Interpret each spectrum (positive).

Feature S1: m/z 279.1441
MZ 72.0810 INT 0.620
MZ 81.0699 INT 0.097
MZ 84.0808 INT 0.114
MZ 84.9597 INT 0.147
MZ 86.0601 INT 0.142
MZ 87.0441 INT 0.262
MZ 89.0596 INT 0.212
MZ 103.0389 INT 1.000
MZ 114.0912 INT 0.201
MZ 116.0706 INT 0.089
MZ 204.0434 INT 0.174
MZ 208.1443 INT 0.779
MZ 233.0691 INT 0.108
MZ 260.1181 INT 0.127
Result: Small ions: 116.0706 C5H10NO2+, 103.0389 C4H7O3+, 89.0596 C4H9O2+, 87.0441 C4H7O2+, 86.0601 C4H8NO+, 84.0808 C5H10N+, 81.0699 C6H9+, 72.0810 C4H10N+. Formula candidates: C13H19N4O3+ (70% of fragment height). Eluted at 0.9 min.

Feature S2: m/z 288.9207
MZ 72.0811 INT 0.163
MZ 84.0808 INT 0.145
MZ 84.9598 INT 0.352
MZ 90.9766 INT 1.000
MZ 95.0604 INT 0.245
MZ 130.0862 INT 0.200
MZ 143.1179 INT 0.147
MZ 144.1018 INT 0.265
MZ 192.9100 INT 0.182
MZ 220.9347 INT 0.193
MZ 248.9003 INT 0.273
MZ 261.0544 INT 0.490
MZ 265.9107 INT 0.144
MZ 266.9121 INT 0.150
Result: Reads as inorganic or metal-containing ion. A better scan would help confirm this. (p = 0.78). Eluted at 1.0 min.

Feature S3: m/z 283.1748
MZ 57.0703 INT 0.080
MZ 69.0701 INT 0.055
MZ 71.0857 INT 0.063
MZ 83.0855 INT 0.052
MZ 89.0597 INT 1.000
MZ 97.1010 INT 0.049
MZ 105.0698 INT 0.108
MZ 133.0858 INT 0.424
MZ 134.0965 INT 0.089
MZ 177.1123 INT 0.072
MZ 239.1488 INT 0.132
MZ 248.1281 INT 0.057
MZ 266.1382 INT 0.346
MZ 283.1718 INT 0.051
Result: [M+H]+ of C12H26O7, probably Hexaethylene glycol, OCCOCCOCCOCCOCCOCCO. (p = 0.77). Eluted at 0.9 min.
Chance of each structure for C12H26O7 [M+H]+: Hexaethylene glycol, OCCOCCOCCOCCOCCOCCO: 77%; other: 23%
Peak formulas, by exact mass: 283.1718: C12H27O7+ precursor; 239.1488: C10H23O6+; 177.1123: C8H17O4+; 105.0698: C8H9+; 97.1010: C7H13+; 89.0597: C4H9O2+; 83.0855: C6H11+; 71.0857: C5H11+; 69.0701: C5H9+; 57.0703: C4H9+

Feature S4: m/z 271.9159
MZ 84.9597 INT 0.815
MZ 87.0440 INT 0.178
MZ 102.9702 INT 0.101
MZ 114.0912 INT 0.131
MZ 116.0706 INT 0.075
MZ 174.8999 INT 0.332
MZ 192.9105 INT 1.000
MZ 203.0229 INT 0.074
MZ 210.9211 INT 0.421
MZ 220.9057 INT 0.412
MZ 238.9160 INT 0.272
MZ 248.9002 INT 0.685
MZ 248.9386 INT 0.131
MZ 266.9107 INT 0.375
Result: Reads as inorganic or metal-containing ion. (p = 0.80). Eluted at 0.9 min.

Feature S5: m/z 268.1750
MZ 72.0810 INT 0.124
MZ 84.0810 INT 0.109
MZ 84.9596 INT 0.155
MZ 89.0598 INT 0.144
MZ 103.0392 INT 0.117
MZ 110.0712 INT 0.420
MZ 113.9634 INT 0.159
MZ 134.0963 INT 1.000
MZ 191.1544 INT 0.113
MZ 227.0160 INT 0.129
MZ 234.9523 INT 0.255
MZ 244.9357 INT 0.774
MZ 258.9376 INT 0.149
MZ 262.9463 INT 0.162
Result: Best ion formula, uncertain: C11H26NO6+. This ion alone may not settle the call. Eluted at 0.9 min.

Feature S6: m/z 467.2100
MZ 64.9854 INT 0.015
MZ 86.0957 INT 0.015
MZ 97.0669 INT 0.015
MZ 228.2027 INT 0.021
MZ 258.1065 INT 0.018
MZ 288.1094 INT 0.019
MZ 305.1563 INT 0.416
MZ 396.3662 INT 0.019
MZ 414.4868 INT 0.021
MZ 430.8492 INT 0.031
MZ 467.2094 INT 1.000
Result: Best ion formula, uncertain: C18H36NaO12+. A better scan would help confirm this. (p = 0.71). Eluted at 1.0 min.
Chance of each structure for C18H36O12 [M+Na]+: OCCOCCOCCOCCOCCOCCOC1OC(CO)C(O)C(O)C1O (in silico): 10%; other: 90%
Peak formulas, by exact mass: 467.2094: C18H36NaO12+ precursor; 305.1563: C12H26NaO7+

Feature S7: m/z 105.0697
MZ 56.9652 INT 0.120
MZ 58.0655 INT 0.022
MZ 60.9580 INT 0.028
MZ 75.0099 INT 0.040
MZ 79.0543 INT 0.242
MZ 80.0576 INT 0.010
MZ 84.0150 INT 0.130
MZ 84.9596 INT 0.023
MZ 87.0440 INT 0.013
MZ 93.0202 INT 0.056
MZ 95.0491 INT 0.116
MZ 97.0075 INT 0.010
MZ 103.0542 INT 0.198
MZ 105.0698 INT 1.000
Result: Composition C8H9+; not identified further. Eluted at 0.9 min.

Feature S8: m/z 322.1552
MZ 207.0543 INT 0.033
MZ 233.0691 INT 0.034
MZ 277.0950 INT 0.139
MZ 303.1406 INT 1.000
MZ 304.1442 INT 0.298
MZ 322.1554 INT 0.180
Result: Best ion formula, uncertain: C12H26NaO8+. What was isolated is the M+1 isotope of that ion. (p = 0.52). Eluted at 0.9 min.

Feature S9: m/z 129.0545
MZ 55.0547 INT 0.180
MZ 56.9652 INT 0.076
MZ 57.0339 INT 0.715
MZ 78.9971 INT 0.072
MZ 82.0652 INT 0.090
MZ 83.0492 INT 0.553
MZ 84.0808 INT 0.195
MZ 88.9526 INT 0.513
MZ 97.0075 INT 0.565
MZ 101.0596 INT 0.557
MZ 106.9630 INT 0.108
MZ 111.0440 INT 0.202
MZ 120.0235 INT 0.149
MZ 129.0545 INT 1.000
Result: Losses from the precursor: H2O to 111.0440, CO to 101.0596, CH2O2 to 83.0492, C2H2O3 to 55.0547. Small ions: 111.0440 C6H7O2+, 101.0596 C5H9O2+, 83.0492 C5H7O+, 57.0339 C3H5O+, 55.0547 C4H7+. Eluted at 1.0 min.

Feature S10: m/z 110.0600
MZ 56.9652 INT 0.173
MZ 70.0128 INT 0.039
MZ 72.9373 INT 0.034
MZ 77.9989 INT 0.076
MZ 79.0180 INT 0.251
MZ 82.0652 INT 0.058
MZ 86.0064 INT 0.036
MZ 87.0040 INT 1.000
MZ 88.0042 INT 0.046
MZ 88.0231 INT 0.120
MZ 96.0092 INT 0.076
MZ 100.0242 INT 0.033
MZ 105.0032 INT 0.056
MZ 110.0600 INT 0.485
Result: Best ion formula, uncertain: C6H8NO+. A better scan would help confirm this. Much of the strong signal is not assigned to this ion. Eluted at 1.0 min.

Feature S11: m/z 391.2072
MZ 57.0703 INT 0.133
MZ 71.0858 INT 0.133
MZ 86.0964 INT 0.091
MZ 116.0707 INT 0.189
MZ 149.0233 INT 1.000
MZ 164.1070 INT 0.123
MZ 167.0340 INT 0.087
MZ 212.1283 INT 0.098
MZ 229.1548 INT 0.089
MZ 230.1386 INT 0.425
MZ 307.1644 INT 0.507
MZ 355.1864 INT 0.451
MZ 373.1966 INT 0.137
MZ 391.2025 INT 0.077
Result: C17H31N2O8+; most likely C17H30N2O8 as [M+H]+. No structure assigned. A better scan would help confirm this. (p = 0.91). Eluted at 1.0 min.
Chance of each structure for C17H30N2O8 [M+H]+: CC(C)CC(NCC(=O)C(O)C(O)C(O)CO)C(=O)N1CCCC1C(=O)O (in silico): 13%; other: 87%
Peak formulas, by exact mass: 373.1966: C17H29N2O7+; 355.1864: C17H27N2O6+; 307.1644: C16H23N2O4+; 230.1386: C11H20NO4+; 229.1548: C11H21N2O3+; 212.1283: C11H18NO3+; 167.0340: C8H7O4+; 164.1070: C10H14NO+; 149.0233: C8H5O3+; 116.0707: C5H10NO2+; 86.0964: C5H12N+; 71.0858: C5H11+; 57.0703: C4H9+

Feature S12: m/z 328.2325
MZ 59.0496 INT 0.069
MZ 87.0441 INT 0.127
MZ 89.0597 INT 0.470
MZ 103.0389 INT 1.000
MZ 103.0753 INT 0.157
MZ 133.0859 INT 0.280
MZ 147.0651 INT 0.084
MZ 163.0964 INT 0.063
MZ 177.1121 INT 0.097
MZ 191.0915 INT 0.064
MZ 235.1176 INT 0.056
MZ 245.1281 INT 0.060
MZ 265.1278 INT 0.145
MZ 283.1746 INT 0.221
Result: C14H34NO7+; most likely C14H30O7 as [M+NH4]+. No structure assigned. (p = 0.87). Eluted at 1.0 min.
Peak formulas, by exact mass: 283.1746: C12H27O7+; 177.1121: C8H17O4+; 163.0964: C7H15O4+; 147.0651: C6H11O4+; 103.0753: C5H11O2+; 103.0389: C4H7O3+; 89.0597: C4H9O2+; 87.0441: C4H7O2+; 59.0496: C3H7O+

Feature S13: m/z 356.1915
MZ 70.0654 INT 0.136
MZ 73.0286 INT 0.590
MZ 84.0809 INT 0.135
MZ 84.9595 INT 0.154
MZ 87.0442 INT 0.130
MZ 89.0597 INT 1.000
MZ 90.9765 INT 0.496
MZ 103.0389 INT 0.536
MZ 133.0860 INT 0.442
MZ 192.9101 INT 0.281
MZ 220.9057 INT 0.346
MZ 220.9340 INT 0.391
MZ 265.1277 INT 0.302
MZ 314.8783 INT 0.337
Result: Best ion formula, uncertain: C14H30NO9+. (p = 0.68). Eluted at 0.9 min.
Chance of each structure for C14H26O9 [M+NH4]+: CCOC(=O)COCCOCCOCCOCCOCC(=O)O: 11%; other: 89%
Peak formulas, by exact mass: 265.1277: C11H21O7+; 103.0389: C4H7O3+; 89.0597: C4H9O2+; 87.0442: C4H7O2+; 73.0286: C3H5O2+

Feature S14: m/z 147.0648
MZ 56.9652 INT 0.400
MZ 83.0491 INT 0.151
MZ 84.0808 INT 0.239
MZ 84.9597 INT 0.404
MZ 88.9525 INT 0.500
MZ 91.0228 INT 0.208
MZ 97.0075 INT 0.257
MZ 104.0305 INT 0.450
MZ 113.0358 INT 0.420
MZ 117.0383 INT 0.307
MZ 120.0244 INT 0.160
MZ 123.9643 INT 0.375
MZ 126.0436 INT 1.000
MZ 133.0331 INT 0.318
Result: Losses from the precursor: CH2O2 + H2O to 83.0491. Small ions: 84.0808 C5H10N+, 83.0491 C5H7O+. Eluted at 0.9 min.

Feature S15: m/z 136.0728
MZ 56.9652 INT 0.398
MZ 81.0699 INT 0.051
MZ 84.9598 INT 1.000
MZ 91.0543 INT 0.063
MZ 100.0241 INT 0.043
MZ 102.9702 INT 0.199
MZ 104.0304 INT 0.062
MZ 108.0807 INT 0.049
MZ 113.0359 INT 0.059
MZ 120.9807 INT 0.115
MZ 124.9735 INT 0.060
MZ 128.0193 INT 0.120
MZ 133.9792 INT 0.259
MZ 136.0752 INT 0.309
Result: Best ion formula, uncertain: C6H11NNaO+. This ion alone may not settle the call. Much of the strong signal is not assigned to this ion. Eluted at 0.9 min.

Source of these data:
Organism or sample type: Homo sapiens
Acquired on: Q Exactive
Study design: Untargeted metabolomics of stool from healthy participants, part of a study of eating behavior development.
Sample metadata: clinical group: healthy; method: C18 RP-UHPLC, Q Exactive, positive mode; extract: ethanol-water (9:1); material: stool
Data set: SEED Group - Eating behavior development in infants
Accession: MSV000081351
